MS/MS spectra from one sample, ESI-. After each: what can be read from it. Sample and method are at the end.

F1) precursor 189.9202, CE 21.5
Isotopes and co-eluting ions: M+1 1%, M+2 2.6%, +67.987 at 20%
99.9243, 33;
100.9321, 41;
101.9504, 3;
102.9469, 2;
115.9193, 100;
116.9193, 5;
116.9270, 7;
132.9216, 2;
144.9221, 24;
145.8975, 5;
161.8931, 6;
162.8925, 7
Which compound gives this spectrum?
Likely inorganic or metal-containing ion. RT = 39.1 min

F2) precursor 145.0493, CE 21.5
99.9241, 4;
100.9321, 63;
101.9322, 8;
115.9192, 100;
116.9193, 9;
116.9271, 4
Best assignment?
Likely inorganic or metal-containing ion. The spectrum may be mixed. RT = 39.1 min

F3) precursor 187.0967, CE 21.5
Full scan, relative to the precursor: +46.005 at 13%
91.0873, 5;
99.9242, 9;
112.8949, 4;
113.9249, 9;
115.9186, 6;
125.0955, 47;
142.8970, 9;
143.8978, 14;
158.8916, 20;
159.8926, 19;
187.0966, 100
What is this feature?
Likely inorganic or metal-containing ion. A better scan would help confirm this. RT = 39.1 min

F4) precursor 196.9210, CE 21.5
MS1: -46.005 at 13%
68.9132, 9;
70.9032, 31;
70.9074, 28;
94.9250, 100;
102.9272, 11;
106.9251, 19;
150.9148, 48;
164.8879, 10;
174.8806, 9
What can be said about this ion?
Likely inorganic or metal-containing ion. RT = 39.1 min

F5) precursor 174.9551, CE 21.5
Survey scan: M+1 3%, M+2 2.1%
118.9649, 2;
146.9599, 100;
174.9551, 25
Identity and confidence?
Likely inorganic or metal-containing ion. A better scan would help confirm this. RT = 39.1 min

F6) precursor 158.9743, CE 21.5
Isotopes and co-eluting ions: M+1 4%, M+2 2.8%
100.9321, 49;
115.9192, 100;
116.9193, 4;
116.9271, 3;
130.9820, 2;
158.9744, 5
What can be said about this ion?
Likely inorganic or metal-containing ion. RT = 39.1 min

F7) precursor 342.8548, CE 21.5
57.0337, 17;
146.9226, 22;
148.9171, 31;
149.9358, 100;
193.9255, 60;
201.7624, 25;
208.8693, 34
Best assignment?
Likely inorganic or metal-containing ion. RT = 39.1 min

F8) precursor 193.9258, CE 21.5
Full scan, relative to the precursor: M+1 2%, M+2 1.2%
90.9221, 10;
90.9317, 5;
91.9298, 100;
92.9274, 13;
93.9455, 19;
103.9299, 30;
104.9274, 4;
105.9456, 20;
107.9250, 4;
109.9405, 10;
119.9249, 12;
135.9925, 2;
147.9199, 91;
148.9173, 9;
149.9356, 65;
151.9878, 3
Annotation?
Likely inorganic or metal-containing ion. RT = 39.1 min

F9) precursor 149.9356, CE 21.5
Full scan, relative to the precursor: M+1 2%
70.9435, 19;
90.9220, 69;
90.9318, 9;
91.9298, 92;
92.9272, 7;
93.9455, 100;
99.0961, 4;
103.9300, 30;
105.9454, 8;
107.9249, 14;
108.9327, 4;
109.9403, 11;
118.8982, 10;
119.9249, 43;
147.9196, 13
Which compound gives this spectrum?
Likely inorganic or metal-containing ion. RT = 39.1 min

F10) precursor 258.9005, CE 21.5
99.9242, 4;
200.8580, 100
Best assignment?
Likely inorganic or metal-containing ion. A better scan would help confirm this. RT = 39.2 min

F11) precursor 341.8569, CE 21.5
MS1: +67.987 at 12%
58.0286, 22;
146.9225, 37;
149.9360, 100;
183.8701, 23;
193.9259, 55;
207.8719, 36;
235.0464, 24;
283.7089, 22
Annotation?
Likely inorganic or metal-containing ion. RT = 39.2 min

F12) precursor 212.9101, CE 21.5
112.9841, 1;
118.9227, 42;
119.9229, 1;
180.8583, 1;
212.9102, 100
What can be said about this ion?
Likely inorganic or metal-containing ion. RT = 39.2 min

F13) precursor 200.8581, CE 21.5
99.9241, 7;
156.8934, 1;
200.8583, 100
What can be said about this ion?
Likely inorganic or metal-containing ion. A better scan would help confirm this. RT = 39.2 min

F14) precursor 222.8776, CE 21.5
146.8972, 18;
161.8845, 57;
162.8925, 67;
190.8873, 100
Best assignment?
Likely inorganic or metal-containing ion. RT = 39.2 min

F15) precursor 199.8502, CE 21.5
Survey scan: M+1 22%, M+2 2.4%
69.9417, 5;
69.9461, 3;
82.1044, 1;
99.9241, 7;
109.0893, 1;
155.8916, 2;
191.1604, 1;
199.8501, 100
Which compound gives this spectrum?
Likely inorganic or metal-containing ion. RT = 39.2 min

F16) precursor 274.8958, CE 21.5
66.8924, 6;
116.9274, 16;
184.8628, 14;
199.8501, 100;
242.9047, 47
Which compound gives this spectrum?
Likely inorganic or metal-containing ion. RT = 39.2 min

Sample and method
Organism: Solanum lycopersicum
Mass spectrometer: Thermo Q Exactive Plus Orbitrap
Treatment: control (no waterlogging)
Extract: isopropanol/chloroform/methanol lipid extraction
Method: C30 reversed phase, negative mode
Strain: Moneymaker
Material: roots
Sample: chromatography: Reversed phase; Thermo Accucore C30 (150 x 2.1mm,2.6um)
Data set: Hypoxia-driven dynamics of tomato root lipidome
